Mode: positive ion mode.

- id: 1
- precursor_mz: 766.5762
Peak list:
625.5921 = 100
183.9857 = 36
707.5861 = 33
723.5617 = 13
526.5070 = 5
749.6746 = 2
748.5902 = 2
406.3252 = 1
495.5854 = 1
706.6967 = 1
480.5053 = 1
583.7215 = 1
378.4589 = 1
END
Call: Ion formula probably C44H81NO7P+. A better scan would help confirm this. tR 78.1 min.
Peak formulas, by exact mass: m/z 625.5921 C43H77O2+

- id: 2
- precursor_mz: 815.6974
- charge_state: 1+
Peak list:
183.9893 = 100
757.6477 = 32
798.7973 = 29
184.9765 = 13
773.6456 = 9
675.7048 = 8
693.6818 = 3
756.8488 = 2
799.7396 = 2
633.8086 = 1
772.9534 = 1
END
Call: Ion formula probably C47H96N2O6P+. tR 78.2 min.

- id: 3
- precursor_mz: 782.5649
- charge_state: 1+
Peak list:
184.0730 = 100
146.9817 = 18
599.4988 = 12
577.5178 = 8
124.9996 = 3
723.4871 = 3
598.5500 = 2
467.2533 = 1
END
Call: Ion formula probably C42H82NNaO8P+. Class: Glycerophospholipids. tR 78.3 min.
Peak formulas, by exact mass: m/z 146.9817 C2H5NaO4P+; m/z 599.4988 C37H68NaO4+

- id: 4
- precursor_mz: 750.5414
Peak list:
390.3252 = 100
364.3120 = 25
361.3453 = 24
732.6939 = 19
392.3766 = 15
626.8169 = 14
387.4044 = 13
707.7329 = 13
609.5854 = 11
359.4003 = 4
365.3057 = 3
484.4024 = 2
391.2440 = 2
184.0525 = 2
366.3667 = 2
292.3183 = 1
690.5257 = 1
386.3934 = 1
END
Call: Ion formula probably C43H77NO7P+. A better scan would help confirm this. tR 78.4 min.
Peak formulas, by exact mass: m/z 361.3453 C25H45O+; m/z 609.5854 C42H75NO+•

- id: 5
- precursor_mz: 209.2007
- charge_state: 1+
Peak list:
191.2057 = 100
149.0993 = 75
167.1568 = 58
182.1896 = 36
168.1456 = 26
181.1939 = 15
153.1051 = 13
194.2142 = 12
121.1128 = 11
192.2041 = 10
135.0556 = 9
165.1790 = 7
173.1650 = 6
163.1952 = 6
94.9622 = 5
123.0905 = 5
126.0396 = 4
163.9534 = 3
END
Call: Mass differences fit HCN to 182.1896. Formula: undetermined. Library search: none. tR 78.6 min.

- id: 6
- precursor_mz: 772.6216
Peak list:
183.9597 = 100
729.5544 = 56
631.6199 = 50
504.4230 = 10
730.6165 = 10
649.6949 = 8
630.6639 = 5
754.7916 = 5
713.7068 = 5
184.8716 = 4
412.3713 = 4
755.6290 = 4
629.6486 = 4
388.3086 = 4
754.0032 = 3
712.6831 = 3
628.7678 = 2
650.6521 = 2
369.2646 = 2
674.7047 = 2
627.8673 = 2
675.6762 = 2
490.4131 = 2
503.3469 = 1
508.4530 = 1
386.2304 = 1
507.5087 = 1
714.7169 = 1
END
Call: Ion formula probably C44H87NO7P+. Much of the strong signal is not assigned to this ion. tR 78.7 min.

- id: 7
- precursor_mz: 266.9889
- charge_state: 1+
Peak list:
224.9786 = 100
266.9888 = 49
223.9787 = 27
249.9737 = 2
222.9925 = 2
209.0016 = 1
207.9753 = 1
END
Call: Likely inorganic or metal-containing ion. tR 78.9 min.

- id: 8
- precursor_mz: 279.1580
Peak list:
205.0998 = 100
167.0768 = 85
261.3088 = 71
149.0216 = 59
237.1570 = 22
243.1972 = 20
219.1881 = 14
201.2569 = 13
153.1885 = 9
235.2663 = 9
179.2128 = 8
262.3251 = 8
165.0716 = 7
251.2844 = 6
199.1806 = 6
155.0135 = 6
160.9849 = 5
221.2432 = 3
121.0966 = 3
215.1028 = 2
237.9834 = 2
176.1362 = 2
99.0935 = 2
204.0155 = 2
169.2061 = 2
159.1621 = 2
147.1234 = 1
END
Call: Composition C16H23O4+; not identified further. A better scan would help confirm this. Much of the strong signal is not assigned to this ion. tR 79.7 min.

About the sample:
Species: Papio anubis
Mass spectrometer: LTQ Orbitrap Velos (Thermo Scientific)
Preparation in this study: Lipid extraction from fetal left ventricle tissue; nanoACQUITY UPLC HSS T3 reverse-phase column, positive ESI, LTQ Orbitrap Velos, m/z 200-2000.
Study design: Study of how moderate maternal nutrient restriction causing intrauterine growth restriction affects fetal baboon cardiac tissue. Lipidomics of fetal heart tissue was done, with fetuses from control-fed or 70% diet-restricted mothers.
This injection: material: fetal cardiac tissue
Dataset: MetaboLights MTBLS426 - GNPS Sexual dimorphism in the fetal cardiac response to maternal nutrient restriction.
